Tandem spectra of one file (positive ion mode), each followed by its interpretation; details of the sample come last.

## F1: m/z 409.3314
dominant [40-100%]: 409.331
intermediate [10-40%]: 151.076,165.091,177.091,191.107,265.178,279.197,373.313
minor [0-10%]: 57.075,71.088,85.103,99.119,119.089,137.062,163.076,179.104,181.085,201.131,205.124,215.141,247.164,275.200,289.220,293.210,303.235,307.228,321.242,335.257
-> Neutral losses: 2 H2O to 373.313. Formula candidates: C25H45O4+ (57% of fragment height). Top candidate: [M+H]+ of C25H44O4. Under C25H45O4+: fragments: 177.091 C11H13O2+, 165.091 C10H13O2+. Retention time: 282 s.

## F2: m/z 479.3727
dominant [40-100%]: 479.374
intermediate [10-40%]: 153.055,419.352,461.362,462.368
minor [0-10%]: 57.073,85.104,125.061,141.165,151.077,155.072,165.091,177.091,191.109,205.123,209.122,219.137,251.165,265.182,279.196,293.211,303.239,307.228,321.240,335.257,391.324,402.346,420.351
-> Neutral losses: H2O to 461.362, C2H4O2 to 419.352. Ion C29H51O5+, likely [M+H]+ of C29H50O5; structure open. A better scan would help confirm this. Retention time: 250 s.

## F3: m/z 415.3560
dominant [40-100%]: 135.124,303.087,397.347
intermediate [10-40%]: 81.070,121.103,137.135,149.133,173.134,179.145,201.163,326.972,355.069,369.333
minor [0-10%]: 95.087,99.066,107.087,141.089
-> Neutral losses: H2O to 397.347. Peaks explained: 397.347 C28H45O+, 201.163 C15H21+, 173.134 C13H17+, 149.133 C11H17+, 107.087 C8H11+, 81.070 C6H9+. Tentative composition C28H47O2+. Retention time: 257 s.

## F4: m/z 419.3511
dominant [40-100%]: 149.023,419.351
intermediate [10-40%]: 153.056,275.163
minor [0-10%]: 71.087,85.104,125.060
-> Tentative composition C27H47O3+. A better scan would help confirm this. Retention time: 310 s.

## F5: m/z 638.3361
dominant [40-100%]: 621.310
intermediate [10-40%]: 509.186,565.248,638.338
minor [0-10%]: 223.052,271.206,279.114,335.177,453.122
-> Neutral losses: NH3 to 621.310. Main product ions: 621.310 C33H51O7P2+, 565.248 C29H43O7P2+, 509.186 C25H35O7P2+. Tentative composition C33H54NO7P2+. Retention time: 278 s.
Chance of each structure for C33H50O7P2 [M+NH4]+: CC(C)(C)c1ccc(OP2OCC3(CO2)COP(=O)(Oc2ccc(C(C)(C)C)cc2C(C)(C)C)OC3)c(C(C)(C)C)c1 (39%); something else (61%)

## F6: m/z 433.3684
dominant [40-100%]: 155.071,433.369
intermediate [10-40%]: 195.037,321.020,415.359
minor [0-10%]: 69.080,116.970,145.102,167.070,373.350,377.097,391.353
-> Neutral losses: H2O to 415.359. Formula candidates: C28H49O3+ (57% of fragment height). Under C28H49O3+: main product ions: 415.359 C28H47O2+, 155.071 C8H11O3+. Retention time: 280 s.

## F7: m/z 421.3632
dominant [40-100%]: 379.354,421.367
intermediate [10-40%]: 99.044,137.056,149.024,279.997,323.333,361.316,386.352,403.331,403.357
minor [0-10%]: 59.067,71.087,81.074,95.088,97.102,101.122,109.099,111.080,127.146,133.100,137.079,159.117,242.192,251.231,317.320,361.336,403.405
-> Neutral losses: C2H2O to 379.354. Fragments with one fitting formula: 97.102 C7H13+. Retention time: 267 s.

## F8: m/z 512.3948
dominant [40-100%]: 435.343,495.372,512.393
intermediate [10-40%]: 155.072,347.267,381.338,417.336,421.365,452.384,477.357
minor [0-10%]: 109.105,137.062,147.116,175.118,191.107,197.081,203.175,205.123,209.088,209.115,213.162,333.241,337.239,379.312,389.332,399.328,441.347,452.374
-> Neutral losses: NH3 to 495.372, C2H4O2 to 452.374. Ion C29H54NO6+, likely [M+NH4]+ of C29H50O6; structure open. A better scan would help confirm this. Retention time: 243 s.

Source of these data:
Species: Rattus norvegicus
Method: QTOF positive mode
Material: mammary gland fat pad
Project: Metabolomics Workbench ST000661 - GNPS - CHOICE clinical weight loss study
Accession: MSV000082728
